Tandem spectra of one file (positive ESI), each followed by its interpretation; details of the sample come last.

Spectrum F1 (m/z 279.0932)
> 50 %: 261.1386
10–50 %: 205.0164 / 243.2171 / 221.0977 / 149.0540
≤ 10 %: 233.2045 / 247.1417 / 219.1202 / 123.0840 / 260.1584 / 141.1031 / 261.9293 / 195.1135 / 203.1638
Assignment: Best ion formula, uncertain: C18H16OP+. This scan alone may not settle the call. RT 6.7 min.

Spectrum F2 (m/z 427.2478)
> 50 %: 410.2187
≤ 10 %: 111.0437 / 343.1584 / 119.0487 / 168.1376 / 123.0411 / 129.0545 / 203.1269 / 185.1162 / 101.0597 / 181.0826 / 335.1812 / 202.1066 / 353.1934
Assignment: Neutral losses: NH3 to 410.2187. RT 8.7 min.

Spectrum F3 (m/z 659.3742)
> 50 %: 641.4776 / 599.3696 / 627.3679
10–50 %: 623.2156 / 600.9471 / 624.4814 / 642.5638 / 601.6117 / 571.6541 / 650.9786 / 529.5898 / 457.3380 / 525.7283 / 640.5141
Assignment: Ion formula C32H55N2O12+; adduct and structure open. Another ion of the same compound would help confirm this. Much of the strong signal is not assigned to this ion. RT 8.9 min.

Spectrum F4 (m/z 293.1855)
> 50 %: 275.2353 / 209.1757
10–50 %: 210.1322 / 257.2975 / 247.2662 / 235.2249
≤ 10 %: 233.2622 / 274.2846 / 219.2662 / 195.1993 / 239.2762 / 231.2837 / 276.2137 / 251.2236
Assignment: Best ion formula, uncertain: C16H25N2O3+. RT 8.4 min.

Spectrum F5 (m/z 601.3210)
> 50 %: 102.0910 / 201.1112 [C10H17O4+] / 111.0437 [C6H7O2+] / 129.0542 [C6H9O3+] / 216.1220
10–50 %: 183.1008 [C10H15O3+] / 217.1256 / 103.0943 / 386.2719 / 123.1164 [C9H15+] / 101.0594 [C5H9O2+] / 299.2033 / 255.1582 [C14H23O4+] / 298.1998
Assignment: Best ion formula, uncertain: C30H49O12+. RT 9.0 min.

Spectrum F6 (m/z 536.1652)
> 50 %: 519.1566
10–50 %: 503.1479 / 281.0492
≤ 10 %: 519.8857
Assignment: Likely siloxane background ion. This scan alone may not settle the call. RT 9.0 min.

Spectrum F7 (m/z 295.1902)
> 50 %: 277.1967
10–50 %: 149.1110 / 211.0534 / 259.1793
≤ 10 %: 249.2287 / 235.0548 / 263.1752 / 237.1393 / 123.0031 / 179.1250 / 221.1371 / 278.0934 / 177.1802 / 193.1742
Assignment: Ion formula C17H27O4+; adduct and structure open. This scan alone may not settle the call. Much of the strong signal is not assigned to this ion. RT 7.0 min.

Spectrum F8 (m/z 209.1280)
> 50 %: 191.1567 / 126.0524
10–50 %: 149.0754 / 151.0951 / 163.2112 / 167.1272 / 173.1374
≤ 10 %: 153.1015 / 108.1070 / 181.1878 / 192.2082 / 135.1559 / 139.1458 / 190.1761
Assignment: Best ion formula, uncertain: C11H17N2O2+. Much of the strong signal is not assigned to this ion. RT 8.0 min.

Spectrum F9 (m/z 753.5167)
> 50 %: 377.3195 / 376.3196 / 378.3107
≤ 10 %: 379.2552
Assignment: Formula candidates: C41H74N2O8P+, score 0.09. RT 7.5 min.

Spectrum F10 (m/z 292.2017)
> 50 %: 209.1523 [C13H21O2+] / 274.2158 / 275.1983 [C16H25N3O+•]
10–50 %: 273.2862 / 218.2580
≤ 10 %: 222.0900 / 232.2668 / 264.3246 / 220.1140 / 236.1272 / 260.2028 / 257.2603 / 221.1237 / 169.1154
Assignment: C16H26N3O2+; most likely C16H25N3O2 as [M+H]+. No structure assigned. Class: Organonitrogen compounds. This scan alone may not settle the call. RT 7.3 min.

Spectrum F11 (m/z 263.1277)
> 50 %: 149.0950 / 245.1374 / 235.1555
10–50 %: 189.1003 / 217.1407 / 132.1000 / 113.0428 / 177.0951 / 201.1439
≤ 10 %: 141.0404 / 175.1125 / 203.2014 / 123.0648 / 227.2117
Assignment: Best ion formula, uncertain: C15H19O4+. Much of the strong signal is not assigned to this ion. RT 7.0 min.

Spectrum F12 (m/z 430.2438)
> 50 %: 216.1223 [C10H18NO4+]
10–50 %: 430.2418 [C21H36NO8+ precursor] / 123.1166 [C9H15+]
≤ 10 %: 176.0912 [C7H14NO4+] / 159.0647 [C7H11O4+] / 242.1379 [C12H20NO4+] / 115.0387 [C5H7O3+] / 298.2005
Assignment: Tentatively COC(=O)CCC(=O)OCCN1C(C)(C)CC(OC(=O)CCC(=O)OC)CC1(C)C (C21H35NO8, [M+H]+). Class: Carboxylic acids and derivatives. RT 8.5 min.
Possible structures for C21H35NO8 [M+H]+ (probability): COC(=O)CCC(=O)OCCN1C(C)(C)CC(OC(=O)CCC(=O)OC)CC1(C)C (69%); CC1(C)CC(OC(=O)CCCC(=O)O)CC(C)(C)N1CCOC(=O)CCCC(=O)O (in silico) (3%); something else (28%)

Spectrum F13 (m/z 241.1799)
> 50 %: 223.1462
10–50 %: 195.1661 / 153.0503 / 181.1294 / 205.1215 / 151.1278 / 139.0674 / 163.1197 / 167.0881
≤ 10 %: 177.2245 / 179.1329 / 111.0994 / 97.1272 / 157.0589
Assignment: Ion formula C14H25O3+; adduct and structure open. This scan alone may not settle the call. Much of the strong signal is not assigned to this ion. RT 8.8 min.

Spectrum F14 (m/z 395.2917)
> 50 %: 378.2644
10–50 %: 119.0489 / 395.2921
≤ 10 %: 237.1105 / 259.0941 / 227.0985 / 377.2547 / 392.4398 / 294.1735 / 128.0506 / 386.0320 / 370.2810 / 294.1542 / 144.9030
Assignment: Neutral losses: NH3 to 378.2644. Formula candidates: C22H39N2O4+, score 0.61. Assuming C22H39N2O4+: fragments: 378.2644 C22H36NO4+, 237.1105 C13H17O4+, 119.0489 C8H7O+. RT 8.3 min.

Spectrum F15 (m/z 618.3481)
> 50 %: 201.1114 [C10H17O4+]
10–50 %: 129.0543 [C6H9O3+] / 183.1010 [C10H15O3+] / 111.0439 [C6H7O2+] / 401.2162 [C20H33O8+] / 255.1583 [C14H23O4+] / 329.1588 [C16H25O7+]
≤ 10 %: 101.0596 [C5H9O2+] / 147.0648 [C6H11O4+] / 311.1481 [C16H23O6+] / 383.2055 [C20H31O7+] / 601.3204 / 511.2521
Assignment: Likely (AA-BD)3 cyclic, O=C1CCCCC(=O)OCCCCOC(=O)CCCCC(=O)OCCCCOC(=O)CCCCC(=O)OCCCCO1 (C30H48O12, [M+NH4]+). Class: Carboxylic acids and derivatives. RT 8.9 min.
Possible structures for C30H48O12 [M+NH4]+ (probability): (AA-BD)3 cyclic, O=C1CCCCC(=O)OCCCCOC(=O)CCCCC(=O)OCCCCOC(=O)CCCCC(=O)OCCCCO1 (82%); something else (18%)

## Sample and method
Organism or sample type: Homo sapiens
Acquired on: LTQ Orbitrap Velos
Preparation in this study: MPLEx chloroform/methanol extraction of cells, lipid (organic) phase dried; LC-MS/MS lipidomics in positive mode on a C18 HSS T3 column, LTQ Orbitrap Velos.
This injection: method: lipidomics LC-MS/MS, HSST3 column, positive mode; treatment: icMERS-CoV infection; time: 12 h; material: primary lung fibroblasts
Study: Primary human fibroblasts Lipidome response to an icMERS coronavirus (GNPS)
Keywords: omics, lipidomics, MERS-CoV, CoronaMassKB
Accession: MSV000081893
